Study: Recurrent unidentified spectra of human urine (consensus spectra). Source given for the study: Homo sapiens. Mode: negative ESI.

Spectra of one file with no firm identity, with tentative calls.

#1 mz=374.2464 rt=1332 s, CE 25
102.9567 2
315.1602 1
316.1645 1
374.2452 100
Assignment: Ion formula probably C21H32N3O3-. Another ion of the same compound would help confirm this.

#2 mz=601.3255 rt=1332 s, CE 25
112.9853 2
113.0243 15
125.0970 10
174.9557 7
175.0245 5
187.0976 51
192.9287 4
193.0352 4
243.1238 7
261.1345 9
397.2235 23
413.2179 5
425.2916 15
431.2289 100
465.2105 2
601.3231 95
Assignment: Ion formula probably C30H49O12-.
Assigned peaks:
- m/z 113.0243 C5H5O3-
- m/z 125.0970 C8H13O-
- m/z 175.0245 C6H7O6-
- m/z 187.0976 C9H15O4-
- m/z 243.1238 C12H19O5-
- m/z 261.1345 C12H21O6-
- m/z 397.2235 C21H33O7-
- m/z 413.2179 C21H33O8-
- m/z 425.2916 C24H41O6-
- m/z 431.2289 C21H35O9-
- m/z 601.3231 C30H49O12- (precursor)

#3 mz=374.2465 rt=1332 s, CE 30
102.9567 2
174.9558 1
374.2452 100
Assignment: Ion formula probably C21H32N3O3-. Another ion of the same compound would help confirm this.

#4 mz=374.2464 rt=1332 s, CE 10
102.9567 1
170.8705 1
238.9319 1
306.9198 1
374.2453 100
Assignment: Ion formula probably C21H32N3O3-. Another ion of the same compound would help confirm this.

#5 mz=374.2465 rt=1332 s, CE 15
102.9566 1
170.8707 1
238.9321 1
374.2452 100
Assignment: Ion formula probably C21H32N3O3-. Another ion of the same compound would help confirm this.

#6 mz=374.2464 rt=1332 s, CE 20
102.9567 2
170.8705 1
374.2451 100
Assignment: Ion formula probably C21H32N3O3-. Another ion of the same compound would help confirm this.

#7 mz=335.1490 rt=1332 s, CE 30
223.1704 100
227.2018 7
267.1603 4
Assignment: Formula candidates: C18H23O6- 0.30. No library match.

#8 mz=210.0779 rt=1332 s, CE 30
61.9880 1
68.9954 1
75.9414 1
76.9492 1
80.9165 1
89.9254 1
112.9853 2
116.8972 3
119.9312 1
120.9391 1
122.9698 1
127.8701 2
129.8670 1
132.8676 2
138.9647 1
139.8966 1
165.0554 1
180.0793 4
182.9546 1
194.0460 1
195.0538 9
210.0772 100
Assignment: Composition C10H12NO4-; not identified further.

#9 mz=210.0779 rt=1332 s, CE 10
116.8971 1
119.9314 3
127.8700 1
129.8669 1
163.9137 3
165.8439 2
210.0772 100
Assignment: Composition C10H12NO4-; not identified further. A better scan would help confirm this.

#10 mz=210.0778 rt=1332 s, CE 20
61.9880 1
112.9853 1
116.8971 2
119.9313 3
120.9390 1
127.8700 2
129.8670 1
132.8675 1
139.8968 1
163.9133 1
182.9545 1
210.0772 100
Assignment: Composition C10H12NO4-; not identified further. A better scan would help confirm this.

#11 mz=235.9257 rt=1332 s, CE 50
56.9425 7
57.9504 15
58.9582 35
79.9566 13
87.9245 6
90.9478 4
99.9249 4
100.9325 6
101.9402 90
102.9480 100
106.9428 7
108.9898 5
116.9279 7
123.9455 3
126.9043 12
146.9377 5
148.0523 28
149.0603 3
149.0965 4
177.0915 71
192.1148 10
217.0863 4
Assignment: Likely inorganic or metal-containing ion.

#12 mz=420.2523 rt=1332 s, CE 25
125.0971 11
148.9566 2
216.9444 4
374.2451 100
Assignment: Ion formula probably C22H34N3O5-.
Assigned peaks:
- m/z 125.0971 C8H13O-
- m/z 374.2451 C21H32N3O3- (loss of CH2O2)

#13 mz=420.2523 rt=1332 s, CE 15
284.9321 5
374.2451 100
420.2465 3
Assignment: Ion formula probably C22H34N3O5-. A better scan would help confirm this.
Assigned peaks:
- m/z 374.2451 C21H32N3O3- (loss of CH2O2)
- m/z 420.2465 C22H34N3O5- (precursor)

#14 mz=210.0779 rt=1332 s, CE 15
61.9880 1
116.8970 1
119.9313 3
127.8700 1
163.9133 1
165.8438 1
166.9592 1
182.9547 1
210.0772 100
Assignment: Composition C10H12NO4-; not identified further. A better scan would help confirm this.

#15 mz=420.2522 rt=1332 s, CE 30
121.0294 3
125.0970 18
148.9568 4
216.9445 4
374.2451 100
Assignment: Ion formula probably C22H34N3O5-.
Assigned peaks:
- m/z 125.0970 C8H13O-
- m/z 374.2451 C21H32N3O3- (loss of CH2O2)

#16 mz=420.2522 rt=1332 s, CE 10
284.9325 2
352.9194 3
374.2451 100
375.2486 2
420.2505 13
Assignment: Ion formula probably C22H34N3O5-. A better scan would help confirm this.
Assigned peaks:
- m/z 374.2451 C21H32N3O3- (loss of CH2O2)
- m/z 420.2505 C22H34N3O5- (precursor)

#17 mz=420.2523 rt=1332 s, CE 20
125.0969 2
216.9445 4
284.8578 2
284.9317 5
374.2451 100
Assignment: Ion formula probably C22H34N3O5-. A better scan would help confirm this.
Assigned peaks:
- m/z 374.2451 C21H32N3O3- (loss of CH2O2)

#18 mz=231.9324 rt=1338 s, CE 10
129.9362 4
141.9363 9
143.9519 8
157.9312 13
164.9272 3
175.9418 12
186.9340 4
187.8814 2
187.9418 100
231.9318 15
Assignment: Likely inorganic or metal-containing ion. A better scan would help confirm this.

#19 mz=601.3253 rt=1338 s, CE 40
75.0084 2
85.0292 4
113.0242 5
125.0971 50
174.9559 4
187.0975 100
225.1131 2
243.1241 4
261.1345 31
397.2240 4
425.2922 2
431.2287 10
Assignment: Ion formula probably C30H49O12-.
Assigned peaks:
- m/z 85.0292 C4H5O2-
- m/z 113.0242 C5H5O3-
- m/z 125.0971 C8H13O-
- m/z 187.0975 C9H15O4-
- m/z 261.1345 C12H21O6-
- m/z 397.2240 C21H33O7-
- m/z 431.2287 C21H35O9-

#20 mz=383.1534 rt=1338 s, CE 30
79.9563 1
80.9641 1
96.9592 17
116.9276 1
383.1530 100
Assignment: Ion formula probably C19H27O6S-.
Assigned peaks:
- m/z 80.9641 HO3S-
- m/z 96.9592 HO4S-
- m/z 383.1530 C19H27O6S- (precursor)
Ranked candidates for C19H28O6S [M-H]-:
- 3beta-sulfooxy-16alpha-hydroxy-androst-5-en-17-one, CC12CCC3C(CC=C4CC(OS(=O)(=O)O)CCC43C)C1CC(O)C2=O: 0.13
- CC12CCC3C(CC=C4CC(O)CCC43COS(=O)(=O)O)C1CCC2=O: 0.06
- CC12CCC3C(CC=C4CC(O)CCC43C)C1CC(OS(=O)(=O)O)C2=O: 0.05
- something else: 0.76

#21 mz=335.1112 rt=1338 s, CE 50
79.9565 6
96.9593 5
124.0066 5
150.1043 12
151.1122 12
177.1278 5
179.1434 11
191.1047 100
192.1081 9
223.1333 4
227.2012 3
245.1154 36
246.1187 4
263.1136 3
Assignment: Formula candidates: C13H23N2O4S2- 0.18. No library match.

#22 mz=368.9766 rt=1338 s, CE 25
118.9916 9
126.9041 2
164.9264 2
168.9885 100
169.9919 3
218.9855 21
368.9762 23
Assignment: Ion formula probably C16H11Cl2O4S-. A better scan would help confirm this.
Assigned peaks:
- m/z 118.9916 C4H4ClO2-
- m/z 168.9885 C8H6ClS-
- m/z 368.9762 C16H11Cl2O4S- (precursor)
